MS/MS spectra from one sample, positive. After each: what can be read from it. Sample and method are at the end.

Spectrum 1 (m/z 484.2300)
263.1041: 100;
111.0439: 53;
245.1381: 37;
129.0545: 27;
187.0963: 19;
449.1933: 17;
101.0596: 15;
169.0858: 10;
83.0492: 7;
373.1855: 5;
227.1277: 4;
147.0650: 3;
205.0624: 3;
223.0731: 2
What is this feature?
Precursor loses H2O + NH3 to 449.1933. Low-mass fragments fit 129.0545 C6H9O3+, 111.0439 C6H7O2+, 101.0596 C5H9O2+, 83.0492 C5H7O+. Ranked ion formulas (unconfirmed): C20H39NO10P+ (score 0.25, explains 100%). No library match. RT = 571 s

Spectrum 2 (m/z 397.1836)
397.1815: 100 C18H30NaO8+ precursor;
379.3164: 33;
81.0699: 23 C6H9+;
93.0700: 23 C7H9+;
107.0856: 20 C8H11+;
109.1012: 19 C8H13+;
95.0857: 19 C7H11+;
121.1010: 19 C9H13+;
145.1012: 17 C11H13+;
135.0805: 17 C9H11O+;
79.0546: 16 C6H7+;
131.0856: 16 C10H11+;
119.0854: 16 C9H11+;
109.0650: 15 C7H9O+
Identity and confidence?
Ion C18H30NaO8+, likely [M+Na]+ of C18H30O8; structure open. A better scan would help confirm this. (p = 0.92). RT = 569 s

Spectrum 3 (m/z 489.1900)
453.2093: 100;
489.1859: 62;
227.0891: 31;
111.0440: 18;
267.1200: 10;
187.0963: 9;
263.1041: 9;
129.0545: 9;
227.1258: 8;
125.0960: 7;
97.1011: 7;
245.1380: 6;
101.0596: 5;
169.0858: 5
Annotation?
Low-mass fragments fit 129.0545 C6H9O3+, 125.0960 C8H13O+, 111.0440 C6H7O2+, 101.0596 C5H9O2+, 97.1011 C7H13+. No confident formula. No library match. RT = 572 s

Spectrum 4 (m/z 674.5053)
117.0911: 100 C6H13O2+;
89.0598: 47 C4H9O2+;
175.1330: 40 C9H19O3+;
133.0860: 32 C6H13O3+;
115.0755: 15 C6H11O2+;
233.1751: 13 C12H25O4+;
177.1125: 10 C8H17O4+;
447.3472: 9;
97.1013: 7 C7H13+;
87.0442: 7 C4H7O2+;
99.0804: 7 C6H11O+;
83.0858: 6 C6H11+;
111.1168: 6 C8H15+;
101.0962: 5 C6H13O+
Annotation?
Likely PPG (11), CC(O)COC(C)COC(C)COC(C)COC(C)COC(C)COC(C)COC(C)COC(C)COC(C)COC(C)CO or a close isomer (C33H68O12, [M+NH4]+). Likely class: Organooxygen compounds. (p = 0.75). RT = 574 s.
Ranked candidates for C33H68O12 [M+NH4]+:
PPG (11), CC(O)COC(C)COC(C)COC(C)COC(C)COC(C)COC(C)COC(C)COC(C)COC(C)COC(C)CO 50%
other 50%

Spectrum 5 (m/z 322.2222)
187.0965: 100;
111.0440: 41 C6H7O2+;
155.0703: 30 C8H11O3+;
143.0703: 27 C7H11O3+;
115.0753: 22 C6H11O2+;
145.1223: 18 C8H17O2+;
89.0597: 17 C4H9O2+;
161.0809: 13 C7H13O4+;
163.1329: 12 C8H19O3+;
129.0546: 7 C6H9O3+;
217.1071: 7;
83.0492: 5 C5H7O+;
255.1589: 4;
97.0648: 4
Which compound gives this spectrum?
Composition C15H32NO6+; not identified further. (p = 1.00). RT = 560 s

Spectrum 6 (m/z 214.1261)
102.0008: 100 C3H4NOS+;
214.1259: 54 C11H20NOS+ precursor
Identity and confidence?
[M+H]+ of C11H19NOS, probably Octhilinone, CCCCCCCCn1sccc1=O. A better scan would help confirm this. (p = 0.86). RT = 564 s.
Ranked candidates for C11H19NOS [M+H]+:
Octhilinone, CCCCCCCCn1sccc1=O 86%
2-octoxy-1,3-thiazole, CCCCCCCCOc1nccs1 3%
other 11%

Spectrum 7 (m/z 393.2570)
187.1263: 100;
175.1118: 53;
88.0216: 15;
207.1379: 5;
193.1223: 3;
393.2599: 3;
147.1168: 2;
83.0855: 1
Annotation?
Ranked ion formulas (unconfirmed): C22H37N2O2S+ (score 0.89, explains 100%). Top candidate: [M+H]+ of C22H36N2O2S. Under C22H37N2O2S+: main product ions: 207.1379 C13H19O2+, 187.1263 C9H19N2S+, 175.1118 C12H15O+, 88.0216 C3H6NS+. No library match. RT = 556 s

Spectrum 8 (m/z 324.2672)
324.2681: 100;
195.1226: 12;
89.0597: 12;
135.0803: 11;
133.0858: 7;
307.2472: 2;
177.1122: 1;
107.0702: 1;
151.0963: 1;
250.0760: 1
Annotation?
Low-mass fragments fit 107.0702 C4H11O3+, 89.0597 C4H9O2+. Often a marker: 89.0597 (polyethylene glycol unit); isomers are possible. No confident formula. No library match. RT = 572 s

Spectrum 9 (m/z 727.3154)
727.3122: 100 C33H52NaO16+ precursor;
355.1364: 34 C15H24NaO8+;
395.1681: 20 C18H28NaO8+;
187.0968: 19 C9H15O4+;
541.2249: 18 C24H38NaO12+;
581.2533: 13;
111.0440: 10 C6H7O2+;
169.0475: 10 C6H10NaO4+;
209.0781: 8 C9H14NaO4+;
129.0544: 5 C6H9O3+;
169.0858: 5 C9H13O3+;
79.0544: 3 C6H7+;
101.0598: 3 C5H9O2+;
107.0857: 2 C8H11+
Annotation?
Ion C33H52NaO16+, likely [M+Na]+ of C33H52O16; structure open. Another ion of the same compound would help confirm this. (p = 0.75). RT = 568 s

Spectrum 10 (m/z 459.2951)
295.2265: 100 C18H31O3+;
277.2160: 53 C18H29O2+;
95.0855: 15 C7H11+;
113.0961: 13 C7H13O+;
121.1012: 13 C9H13+;
165.1275: 13 C11H17O+;
81.0700: 11 C6H9+;
200.1282: 11;
139.1118: 11 C9H15O+;
85.1013: 10 C6H13+;
107.0855: 9 C8H11+;
147.1169: 8 C11H15+;
93.0700: 8 C7H9+;
151.1119: 7 C10H15O+
Identity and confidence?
Tentative composition C24H43O8+. A better scan would help confirm this. (p = 0.82). RT = 564 s

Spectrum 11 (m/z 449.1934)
263.1043: 100 C13H20KO3+;
111.0441: 99 C6H7O2+;
129.0546: 69 C6H9O3+;
169.0860: 29 C9H13O3+;
101.0598: 25 C5H9O2+;
449.1932: 24 C22H34KO7+ precursor;
83.0493: 23 C5H7O+;
227.1278: 22 C12H19O4+;
187.0965: 13 C9H15O4+;
147.0652: 10 C6H11O4+;
413.2174: 9;
223.0735: 5 C10H16KO3+;
95.0855: 5 C7H11+;
123.0805: 5 C8H11O+
Identity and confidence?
Tentative composition C22H34KO7+. A better scan would help confirm this. (p = 0.78). RT = 572 s

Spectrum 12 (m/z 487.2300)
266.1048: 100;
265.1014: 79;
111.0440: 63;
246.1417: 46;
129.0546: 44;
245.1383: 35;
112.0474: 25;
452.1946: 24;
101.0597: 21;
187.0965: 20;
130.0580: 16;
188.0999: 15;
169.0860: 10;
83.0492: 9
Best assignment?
Low-mass fragments fit 129.0546 C6H9O3+, 111.0440 C6H7O2+, 101.0597 C5H9O2+, 83.0492 C5H7O+. No confident formula. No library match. RT = 569 s

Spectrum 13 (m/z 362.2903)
277.2159: 100 C18H29O2+;
309.2419: 82 C19H33O3+;
295.2263: 82 C18H31O3+;
113.0960: 54 C7H13O+;
139.1117: 39 C9H15O+;
85.1012: 38 C6H13+;
121.1011: 38 C9H13+;
95.0855: 28 C7H11+;
217.1434: 25 C11H21O4+;
165.1274: 21 C11H17O+;
185.1172: 21 C10H17O3+;
81.0700: 21 C6H9+;
183.1379: 20 C11H19O2+;
149.0961: 19 C10H13O+
Identity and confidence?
A weak lead: FA 18:1;O3 methyl ester, C19H36O5, [M+NH4]+. (p = 0.56). RT = 576 s

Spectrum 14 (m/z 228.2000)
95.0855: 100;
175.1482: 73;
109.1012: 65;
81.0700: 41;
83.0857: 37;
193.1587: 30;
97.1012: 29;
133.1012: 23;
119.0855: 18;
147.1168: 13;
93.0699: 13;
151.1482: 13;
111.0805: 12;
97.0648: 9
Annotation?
No confident formula. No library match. RT = 561 s

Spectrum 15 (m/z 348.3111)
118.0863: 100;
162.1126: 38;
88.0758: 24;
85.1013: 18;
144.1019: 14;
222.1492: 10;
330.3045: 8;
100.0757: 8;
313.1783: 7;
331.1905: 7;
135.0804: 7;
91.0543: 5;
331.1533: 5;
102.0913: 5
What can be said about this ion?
Low-mass fragments fit 162.1126 C7H16NO3+, 144.1019 C7H14NO2+, 135.0804 C9H11O+, 118.0863 C5H12NO2+, 100.0757 C5H10NO+, 91.0543 C7H7+, 88.0758 C4H10NO+, 85.1013 C6H13+. Ranked ion formulas (unconfirmed): C19H42NO4+ (score 0.42, explains 67%). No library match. RT = 565 s

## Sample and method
Source given for the study: environmental samples
Acquired on: Q Exactive
Run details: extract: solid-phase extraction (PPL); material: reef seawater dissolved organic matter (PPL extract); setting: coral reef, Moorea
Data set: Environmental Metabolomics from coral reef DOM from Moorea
